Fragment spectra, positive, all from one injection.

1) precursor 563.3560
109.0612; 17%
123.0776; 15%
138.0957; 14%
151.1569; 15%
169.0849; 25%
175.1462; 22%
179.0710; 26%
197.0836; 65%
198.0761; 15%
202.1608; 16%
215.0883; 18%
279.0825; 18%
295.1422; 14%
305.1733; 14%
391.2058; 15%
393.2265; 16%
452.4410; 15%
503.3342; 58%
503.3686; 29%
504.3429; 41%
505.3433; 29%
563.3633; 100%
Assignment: Losses from the precursor: C2H4O2 to 503.3342. No confident formula. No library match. tR 496 s.

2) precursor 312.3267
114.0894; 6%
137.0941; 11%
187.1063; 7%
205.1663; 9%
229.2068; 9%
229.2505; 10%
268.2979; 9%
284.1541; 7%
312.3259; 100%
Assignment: Ion formula probably C20H42NO+. A better scan would help confirm this. tR 512 s.

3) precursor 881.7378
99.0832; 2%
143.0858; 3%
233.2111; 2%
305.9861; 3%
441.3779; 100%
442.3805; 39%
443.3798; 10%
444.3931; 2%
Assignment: Ion formula probably C60H97O4+. Some main peaks are unassigned, so the spectrum may be mixed. tR 493 s.

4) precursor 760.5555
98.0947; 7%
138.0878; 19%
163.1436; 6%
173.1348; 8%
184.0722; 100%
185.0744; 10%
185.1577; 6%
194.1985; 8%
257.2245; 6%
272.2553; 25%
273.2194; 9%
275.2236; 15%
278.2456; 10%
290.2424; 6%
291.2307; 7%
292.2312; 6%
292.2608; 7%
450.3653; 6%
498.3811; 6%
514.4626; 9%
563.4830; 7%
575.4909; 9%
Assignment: By mass alone: 163.1436 C7H19N2O2+. No confident formula. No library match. tR 477 s.

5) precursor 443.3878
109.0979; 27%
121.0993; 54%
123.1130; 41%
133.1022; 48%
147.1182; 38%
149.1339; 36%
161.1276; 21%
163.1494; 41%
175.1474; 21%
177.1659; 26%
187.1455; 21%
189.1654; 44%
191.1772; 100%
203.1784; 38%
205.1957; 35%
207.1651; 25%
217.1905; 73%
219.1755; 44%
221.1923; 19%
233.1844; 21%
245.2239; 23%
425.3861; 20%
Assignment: The ion is C30H51O2+. Some main peaks are unassigned, so the spectrum may be mixed. tR 458 s.

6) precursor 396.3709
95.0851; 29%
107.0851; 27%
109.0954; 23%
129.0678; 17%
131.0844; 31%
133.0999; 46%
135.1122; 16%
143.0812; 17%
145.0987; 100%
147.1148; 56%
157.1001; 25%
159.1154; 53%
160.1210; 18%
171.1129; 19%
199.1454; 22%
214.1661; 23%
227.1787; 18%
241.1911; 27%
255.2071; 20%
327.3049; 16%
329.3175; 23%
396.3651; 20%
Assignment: By mass alone: 143.0812 C6H11N2O2+, 135.1122 C5H15N2O2+. No confident formula. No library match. tR 511 s.

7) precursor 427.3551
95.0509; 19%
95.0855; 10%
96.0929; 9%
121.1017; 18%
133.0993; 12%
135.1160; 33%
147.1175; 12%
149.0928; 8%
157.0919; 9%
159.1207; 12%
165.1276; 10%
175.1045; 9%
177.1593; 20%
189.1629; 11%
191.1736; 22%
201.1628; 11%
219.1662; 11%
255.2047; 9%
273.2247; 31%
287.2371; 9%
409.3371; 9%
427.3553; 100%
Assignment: Ion formula probably C29H47O2+. tR 484 s.

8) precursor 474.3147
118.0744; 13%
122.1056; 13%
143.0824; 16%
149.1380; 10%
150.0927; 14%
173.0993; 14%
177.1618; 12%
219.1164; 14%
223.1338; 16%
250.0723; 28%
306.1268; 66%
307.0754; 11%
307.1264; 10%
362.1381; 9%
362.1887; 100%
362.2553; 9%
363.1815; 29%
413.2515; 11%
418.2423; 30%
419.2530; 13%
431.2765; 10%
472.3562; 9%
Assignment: Ion formula probably C35H40N+. Some main peaks are unassigned, so the spectrum may be mixed. tR 473 s.

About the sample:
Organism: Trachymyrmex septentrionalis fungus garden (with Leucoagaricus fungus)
MS platform: maXis
Latitude and longitude as deposited: 30.46 N, 84.38 W
Health: healthy
Material: fungus garden
Method: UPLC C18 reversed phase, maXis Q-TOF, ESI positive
Setting: Florida (colony collection site)
Extract: dichloromethane-methanol 2:1
Dataset: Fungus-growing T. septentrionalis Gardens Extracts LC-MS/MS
Keywords: Trachymyrmex septentrionalis
Repository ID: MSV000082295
